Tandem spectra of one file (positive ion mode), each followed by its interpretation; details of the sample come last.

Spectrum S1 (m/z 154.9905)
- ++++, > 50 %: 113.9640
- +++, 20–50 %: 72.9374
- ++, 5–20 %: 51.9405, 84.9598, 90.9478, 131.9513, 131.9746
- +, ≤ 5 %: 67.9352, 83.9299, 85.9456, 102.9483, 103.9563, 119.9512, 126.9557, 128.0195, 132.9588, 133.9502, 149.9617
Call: Reads as inorganic or metal-containing ion. Estimated probability 0.80. Retention time: 0.2 min.

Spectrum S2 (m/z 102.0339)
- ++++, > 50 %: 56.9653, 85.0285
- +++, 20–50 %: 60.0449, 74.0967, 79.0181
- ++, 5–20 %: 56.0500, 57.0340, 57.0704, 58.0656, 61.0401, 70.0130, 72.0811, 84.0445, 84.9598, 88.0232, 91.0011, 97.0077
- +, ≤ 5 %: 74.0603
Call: No confident formula. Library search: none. Retention time: 0.4 min.

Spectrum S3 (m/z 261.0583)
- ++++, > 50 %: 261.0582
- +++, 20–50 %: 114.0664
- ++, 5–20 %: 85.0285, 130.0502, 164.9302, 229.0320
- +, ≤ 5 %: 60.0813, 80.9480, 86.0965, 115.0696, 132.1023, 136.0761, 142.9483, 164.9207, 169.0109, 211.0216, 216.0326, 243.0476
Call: Ion formula C8H14NaO8+; adduct and structure open. A better scan would help confirm this. Retention time: 0.4 min.

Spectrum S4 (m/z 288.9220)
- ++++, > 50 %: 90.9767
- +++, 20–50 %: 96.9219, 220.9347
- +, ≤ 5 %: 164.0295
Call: Reads as inorganic or metal-containing ion. Estimated probability 0.80. Retention time: 0.2 min.

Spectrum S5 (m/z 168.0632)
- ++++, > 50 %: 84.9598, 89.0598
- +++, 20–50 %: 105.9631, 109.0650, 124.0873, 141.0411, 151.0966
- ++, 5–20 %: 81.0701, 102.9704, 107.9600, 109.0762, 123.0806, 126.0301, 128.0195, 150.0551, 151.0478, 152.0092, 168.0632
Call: Ion formula C6H11NNaO3+; adduct and structure open. This ion alone may not settle the call. Much of the strong signal is not assigned to this ion. Retention time: 0.4 min.

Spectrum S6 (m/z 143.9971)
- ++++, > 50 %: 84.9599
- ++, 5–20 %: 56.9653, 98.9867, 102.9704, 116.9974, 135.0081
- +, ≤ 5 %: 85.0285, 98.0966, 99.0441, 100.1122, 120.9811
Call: Reads as inorganic or metal-containing ion. Estimated probability 0.80. Retention time: 0.2 min.

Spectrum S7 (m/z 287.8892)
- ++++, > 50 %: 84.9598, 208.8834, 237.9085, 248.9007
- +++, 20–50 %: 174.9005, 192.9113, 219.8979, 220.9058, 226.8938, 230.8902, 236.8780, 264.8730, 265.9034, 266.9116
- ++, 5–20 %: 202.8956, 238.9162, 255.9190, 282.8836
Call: Reads as inorganic or metal-containing ion. Estimated probability 0.80. Retention time: 0.2 min.

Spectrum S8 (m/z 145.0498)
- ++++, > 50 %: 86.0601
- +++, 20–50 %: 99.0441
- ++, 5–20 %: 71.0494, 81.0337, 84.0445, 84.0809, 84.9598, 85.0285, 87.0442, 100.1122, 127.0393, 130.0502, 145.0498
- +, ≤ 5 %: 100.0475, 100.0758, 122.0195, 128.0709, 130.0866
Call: Best ion formula, uncertain: C6H9O4+. Much of the strong signal is not assigned to this ion. Retention time: 0.4 min.

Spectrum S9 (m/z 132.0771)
- ++++, > 50 %: 86.0966, 90.0550 [C3H8NO2+ (loss of CH2N2)], 132.0771 [C4H10N3O2+ precursor]
- ++, 5–20 %: 70.0655
- +, ≤ 5 %: 69.0702, 74.0240, 86.0602, 87.0265, 87.0554 [C3H7N2O+ (loss of CH3NO)], 87.0999, 88.0395, 90.9033, 91.0584, 114.0665, 116.0709
Call: Likely Creatine, CN(CC(=O)O)C(=N)N (C4H9N3O2, [M+H]+). Estimated probability 0.89. Retention time: 0.3 min.
Possible structures for C4H9N3O2 [M+H]+ (probability): Creatine, CN(CC(=O)O)C(=N)N 89% | something else 11%

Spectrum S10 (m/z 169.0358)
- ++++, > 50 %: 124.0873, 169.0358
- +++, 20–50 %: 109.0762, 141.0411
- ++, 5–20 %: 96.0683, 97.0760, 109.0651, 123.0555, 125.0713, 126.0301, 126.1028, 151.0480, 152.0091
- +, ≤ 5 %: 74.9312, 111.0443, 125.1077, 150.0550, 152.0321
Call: Ion formula C5H5N4O3+; adduct and structure open. Much of the strong signal is not assigned to this ion. Retention time: 0.3 min.

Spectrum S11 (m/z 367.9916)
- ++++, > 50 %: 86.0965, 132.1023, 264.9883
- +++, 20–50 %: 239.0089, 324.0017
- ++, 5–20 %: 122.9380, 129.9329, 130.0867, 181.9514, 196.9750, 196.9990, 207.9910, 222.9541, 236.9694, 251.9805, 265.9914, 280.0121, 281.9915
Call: Reads as metal adduct ion. Estimated probability 0.55. Retention time: 0.3 min.

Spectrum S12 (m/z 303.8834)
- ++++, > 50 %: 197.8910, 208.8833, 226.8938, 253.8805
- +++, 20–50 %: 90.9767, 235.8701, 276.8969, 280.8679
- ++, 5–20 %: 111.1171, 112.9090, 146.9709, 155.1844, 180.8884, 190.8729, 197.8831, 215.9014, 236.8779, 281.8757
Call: Reads as inorganic or metal-containing ion. Estimated probability 0.80. Retention time: 0.2 min.

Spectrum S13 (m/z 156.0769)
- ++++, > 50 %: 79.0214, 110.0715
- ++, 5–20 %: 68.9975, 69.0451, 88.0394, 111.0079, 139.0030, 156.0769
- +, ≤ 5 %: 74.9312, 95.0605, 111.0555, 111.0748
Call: Likely histidine, NC(Cc1c[nH]cn1)C(=O)O (C6H9N3O2, [M+H]+). Much of the strong signal is not assigned to this ion. Retention time: 0.3 min.

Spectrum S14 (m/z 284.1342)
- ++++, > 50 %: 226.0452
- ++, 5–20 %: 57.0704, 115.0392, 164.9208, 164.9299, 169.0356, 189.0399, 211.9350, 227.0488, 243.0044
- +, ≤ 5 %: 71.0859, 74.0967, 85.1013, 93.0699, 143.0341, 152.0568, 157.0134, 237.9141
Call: Small ions: 57.0704 C4H9+. No confident formula. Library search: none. Retention time: 0.3 min.

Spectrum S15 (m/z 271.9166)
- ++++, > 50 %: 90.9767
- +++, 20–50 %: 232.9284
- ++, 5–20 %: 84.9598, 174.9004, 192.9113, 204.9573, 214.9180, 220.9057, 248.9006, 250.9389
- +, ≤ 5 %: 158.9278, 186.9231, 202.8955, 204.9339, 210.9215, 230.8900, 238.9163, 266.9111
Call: Reads as inorganic or metal-containing ion. Estimated probability 0.80. Retention time: 0.2 min.

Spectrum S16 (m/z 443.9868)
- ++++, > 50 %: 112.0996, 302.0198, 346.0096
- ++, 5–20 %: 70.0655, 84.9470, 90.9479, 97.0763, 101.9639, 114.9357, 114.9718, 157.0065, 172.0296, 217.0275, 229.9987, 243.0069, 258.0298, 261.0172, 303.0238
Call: Neutral losses: H3PO4 to 346.0096. Small ions: 97.0763 C5H9N2+, 70.0655 C4H8N+. No confident formula. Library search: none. Retention time: 0.4 min.

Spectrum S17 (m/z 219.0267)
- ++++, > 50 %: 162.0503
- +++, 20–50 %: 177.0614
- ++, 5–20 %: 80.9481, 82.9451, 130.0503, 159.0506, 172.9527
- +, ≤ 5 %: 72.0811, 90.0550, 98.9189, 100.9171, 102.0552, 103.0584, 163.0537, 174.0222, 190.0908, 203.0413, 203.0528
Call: Best ion formula, uncertain: C6H12KO6+. A better scan would help confirm this. Much of the strong signal is not assigned to this ion. Retention time: 0.3 min.

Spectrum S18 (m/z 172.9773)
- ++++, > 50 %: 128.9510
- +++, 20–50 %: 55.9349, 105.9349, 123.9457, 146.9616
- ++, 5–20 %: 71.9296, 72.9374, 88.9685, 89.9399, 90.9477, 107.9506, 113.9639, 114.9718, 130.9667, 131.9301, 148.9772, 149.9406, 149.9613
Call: Reads as inorganic or metal-containing ion. Estimated probability 0.80. Retention time: 0.4 min.

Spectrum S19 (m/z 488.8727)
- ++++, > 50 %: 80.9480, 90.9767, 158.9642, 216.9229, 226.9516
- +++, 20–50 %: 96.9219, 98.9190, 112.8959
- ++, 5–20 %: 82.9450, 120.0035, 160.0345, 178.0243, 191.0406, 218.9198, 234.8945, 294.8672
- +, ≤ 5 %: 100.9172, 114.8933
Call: Reads as inorganic or metal-containing ion. Estimated probability 0.80. Retention time: 0.2 min.

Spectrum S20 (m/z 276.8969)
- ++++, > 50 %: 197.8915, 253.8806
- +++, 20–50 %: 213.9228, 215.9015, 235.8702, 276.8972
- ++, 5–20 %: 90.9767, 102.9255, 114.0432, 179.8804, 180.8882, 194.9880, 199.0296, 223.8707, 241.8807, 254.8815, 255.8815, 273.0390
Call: Reads as inorganic or metal-containing ion. Estimated probability 0.80. Retention time: 0.2 min.

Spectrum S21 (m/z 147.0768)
- ++++, > 50 %: 84.0445 [C4H6NO+ (loss of CH5NO2)], 130.0503 [C5H8NO3+ (loss of NH3)]
- +++, 20–50 %: 74.0062, 120.0117
- ++, 5–20 %: 72.0811 [C4H10N+ (loss of CHNO3)], 84.0809, 101.0711 [C4H9N2O+ (loss of CH2O2)], 102.0010, 102.0551 [C4H8NO2+ (loss of CH3NO)], 130.0866
- +, ≤ 5 %: 60.0812, 74.0240 [C2H4NO2+ (loss of C3H7NO)], 85.0479, 87.0442 [C4H7O2+ (loss of CH4N2O)], 131.0536, 147.0768 [C5H11N2O3+ precursor]
Call: Likely Glutamine, NC(=O)CCC(N)C(=O)O (C5H10N2O3, [M+H]+). Class: Carboxylic acids and derivatives. Estimated probability 0.87. Retention time: 0.3 min.
Possible structures for C5H10N2O3 [M+H]+ (probability): Glutamine, NC(=O)CCC(N)C(=O)O 87% | something else 13%

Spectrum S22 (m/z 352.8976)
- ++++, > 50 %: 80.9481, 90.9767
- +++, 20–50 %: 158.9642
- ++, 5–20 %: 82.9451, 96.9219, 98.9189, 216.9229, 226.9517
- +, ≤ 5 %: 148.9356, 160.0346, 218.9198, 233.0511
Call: Reads as inorganic or metal-containing ion. Estimated probability 0.80. Retention time: 0.2 min.

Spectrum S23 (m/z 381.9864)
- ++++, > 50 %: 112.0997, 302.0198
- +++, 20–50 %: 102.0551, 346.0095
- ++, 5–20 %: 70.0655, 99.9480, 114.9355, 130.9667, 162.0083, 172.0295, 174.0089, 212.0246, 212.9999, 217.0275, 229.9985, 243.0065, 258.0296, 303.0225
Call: Reads as iron adduct ion (FeC13H12NO9+). Estimated probability 0.62. Retention time: 0.3 min.

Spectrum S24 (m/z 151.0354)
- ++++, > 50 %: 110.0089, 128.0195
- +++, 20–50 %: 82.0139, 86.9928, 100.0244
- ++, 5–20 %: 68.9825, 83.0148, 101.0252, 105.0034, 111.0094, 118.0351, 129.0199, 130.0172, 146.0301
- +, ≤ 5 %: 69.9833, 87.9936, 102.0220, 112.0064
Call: Reads as magnesium adduct ion (MgC5H7N2O2+). Estimated probability 0.79. Retention time: 0.2 min.

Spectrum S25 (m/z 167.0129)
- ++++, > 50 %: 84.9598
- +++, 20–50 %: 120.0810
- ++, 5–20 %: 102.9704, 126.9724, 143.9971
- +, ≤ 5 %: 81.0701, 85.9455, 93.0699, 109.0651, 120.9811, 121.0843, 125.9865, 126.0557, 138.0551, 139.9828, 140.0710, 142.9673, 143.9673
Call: Reads as calcium adduct ion (CaC5H7N2O2+). Estimated probability 0.86. Retention time: 0.2 min.

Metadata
Organism: Homo sapiens
Mass spectrometer: Q Exactive
Study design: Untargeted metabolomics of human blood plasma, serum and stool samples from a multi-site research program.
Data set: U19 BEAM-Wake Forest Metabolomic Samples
